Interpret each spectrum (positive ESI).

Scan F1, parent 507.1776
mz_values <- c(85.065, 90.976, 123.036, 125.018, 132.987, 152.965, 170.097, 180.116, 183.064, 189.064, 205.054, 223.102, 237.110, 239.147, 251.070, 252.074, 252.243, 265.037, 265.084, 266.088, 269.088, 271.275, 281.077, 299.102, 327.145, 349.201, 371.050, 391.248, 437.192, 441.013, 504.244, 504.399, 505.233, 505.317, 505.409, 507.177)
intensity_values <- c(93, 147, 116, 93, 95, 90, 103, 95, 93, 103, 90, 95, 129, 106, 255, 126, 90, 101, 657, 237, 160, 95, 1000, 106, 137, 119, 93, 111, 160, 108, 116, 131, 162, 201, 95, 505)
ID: Low-mass fragments fit 170.097 C12H12N+, 85.065 C5H9O+. Formula: undetermined. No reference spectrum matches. RT = 14.2 min

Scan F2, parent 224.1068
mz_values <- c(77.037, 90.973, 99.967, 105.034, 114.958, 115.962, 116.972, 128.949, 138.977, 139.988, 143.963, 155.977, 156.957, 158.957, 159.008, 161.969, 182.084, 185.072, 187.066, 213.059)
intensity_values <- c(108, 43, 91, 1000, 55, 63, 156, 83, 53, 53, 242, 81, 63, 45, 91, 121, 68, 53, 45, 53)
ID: Candidate ion formulas, none certain: C15H14NO+, score 0.15. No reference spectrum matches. RT = 14.2 min

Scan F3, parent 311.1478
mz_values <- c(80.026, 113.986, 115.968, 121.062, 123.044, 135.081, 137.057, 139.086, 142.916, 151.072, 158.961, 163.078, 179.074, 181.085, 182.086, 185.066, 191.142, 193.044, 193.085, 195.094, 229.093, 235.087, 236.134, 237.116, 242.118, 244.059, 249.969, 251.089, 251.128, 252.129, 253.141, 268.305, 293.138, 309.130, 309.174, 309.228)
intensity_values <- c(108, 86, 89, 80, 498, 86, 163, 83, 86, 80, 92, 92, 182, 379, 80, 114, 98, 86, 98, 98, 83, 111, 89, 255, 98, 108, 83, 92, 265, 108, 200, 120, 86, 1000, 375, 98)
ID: Low-mass fragments fit 135.081 C9H11O+, 123.044 C7H7O2+. Formula: undetermined. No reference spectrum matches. RT = 14.2 min

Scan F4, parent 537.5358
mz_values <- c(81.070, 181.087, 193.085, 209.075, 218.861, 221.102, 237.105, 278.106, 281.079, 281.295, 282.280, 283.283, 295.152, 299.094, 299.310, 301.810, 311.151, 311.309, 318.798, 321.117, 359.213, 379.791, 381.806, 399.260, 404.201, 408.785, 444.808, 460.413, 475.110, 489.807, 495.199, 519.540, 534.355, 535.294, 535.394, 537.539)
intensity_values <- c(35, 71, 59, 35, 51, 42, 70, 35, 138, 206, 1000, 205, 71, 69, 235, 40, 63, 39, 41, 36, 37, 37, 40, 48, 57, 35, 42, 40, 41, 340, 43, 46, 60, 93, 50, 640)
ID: Ion C34H69N2O2+, likely [M+H]+ of C34H68N2O2; structure open. Likely class: Fatty Acyls. RT = 14.2 min.
Assigned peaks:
537.539 C34H69N2O2+ (precursor)
282.280 C18H36NO+
281.295 C18H37N2+
Chance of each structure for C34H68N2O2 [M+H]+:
N-[2-(hexadecanoylamino)ethyl]hexadecanamide, CCCCCCCCCCCCCCCC(=O)NCCNC(=O)CCCCCCCCCCCCCCC: 0.38
2-hexyl-N-[2-(2-hexyldecanoylamino)ethyl]decanamide, CCCCCCCCC(CCCCCC)C(=O)NCCNC(=O)C(CCCCCC)CCCCCCCC: 0.05
not listed: 0.57

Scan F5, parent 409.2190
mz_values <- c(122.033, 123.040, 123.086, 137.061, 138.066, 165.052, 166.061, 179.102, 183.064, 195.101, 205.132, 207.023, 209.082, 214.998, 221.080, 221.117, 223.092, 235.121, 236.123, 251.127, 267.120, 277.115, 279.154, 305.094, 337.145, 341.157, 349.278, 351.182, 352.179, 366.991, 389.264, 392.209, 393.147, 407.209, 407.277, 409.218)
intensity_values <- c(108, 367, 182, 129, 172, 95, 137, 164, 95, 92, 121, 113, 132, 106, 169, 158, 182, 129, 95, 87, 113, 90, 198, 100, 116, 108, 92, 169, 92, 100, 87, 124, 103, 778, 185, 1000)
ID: Losses from the precursor: C5H8 to 341.157. Low-mass fragments fit 138.066 C6H8N3O+. Formula: undetermined. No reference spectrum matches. RT = 14.2 min

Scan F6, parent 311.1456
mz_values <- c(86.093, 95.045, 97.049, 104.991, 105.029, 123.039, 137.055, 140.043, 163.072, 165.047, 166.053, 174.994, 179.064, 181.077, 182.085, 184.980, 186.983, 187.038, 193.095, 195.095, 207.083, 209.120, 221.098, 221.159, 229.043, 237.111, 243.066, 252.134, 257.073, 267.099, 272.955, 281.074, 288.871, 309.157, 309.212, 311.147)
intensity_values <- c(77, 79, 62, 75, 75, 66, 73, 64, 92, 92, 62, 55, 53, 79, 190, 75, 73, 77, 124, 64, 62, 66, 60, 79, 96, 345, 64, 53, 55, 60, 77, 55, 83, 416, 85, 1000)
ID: Best ion formula, uncertain: C14H24NaO6+. This scan alone may not settle the call. RT = 14.3 min

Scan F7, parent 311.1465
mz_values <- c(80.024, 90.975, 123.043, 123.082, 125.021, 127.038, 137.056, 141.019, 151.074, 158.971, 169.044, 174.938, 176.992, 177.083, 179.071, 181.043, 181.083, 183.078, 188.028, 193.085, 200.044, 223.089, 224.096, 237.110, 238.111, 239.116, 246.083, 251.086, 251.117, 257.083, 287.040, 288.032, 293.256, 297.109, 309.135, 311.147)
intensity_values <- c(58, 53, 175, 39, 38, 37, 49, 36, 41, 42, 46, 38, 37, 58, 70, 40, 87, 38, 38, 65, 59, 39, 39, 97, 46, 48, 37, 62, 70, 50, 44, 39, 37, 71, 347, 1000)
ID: Best ion formula, uncertain: C14H24NaO6+. This scan alone may not settle the call. RT = 14.3 min

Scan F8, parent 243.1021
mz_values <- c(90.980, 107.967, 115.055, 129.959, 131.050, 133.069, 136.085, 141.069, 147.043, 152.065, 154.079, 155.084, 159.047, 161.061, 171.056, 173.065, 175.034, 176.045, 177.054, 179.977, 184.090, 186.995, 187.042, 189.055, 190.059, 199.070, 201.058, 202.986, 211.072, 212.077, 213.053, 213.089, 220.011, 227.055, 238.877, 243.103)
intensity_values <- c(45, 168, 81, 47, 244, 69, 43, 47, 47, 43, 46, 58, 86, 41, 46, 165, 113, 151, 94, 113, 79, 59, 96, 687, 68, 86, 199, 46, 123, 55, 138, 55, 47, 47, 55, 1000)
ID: Composition C15H15O3+; not identified further. RT = 14.3 min

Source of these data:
Organism or sample type: Citrus sinensis
Instrument: maXis 4G
Preparation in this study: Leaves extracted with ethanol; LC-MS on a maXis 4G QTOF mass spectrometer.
Extract: ethanol
Method: maXis 4G LC-MS
Material: leaf
Dataset: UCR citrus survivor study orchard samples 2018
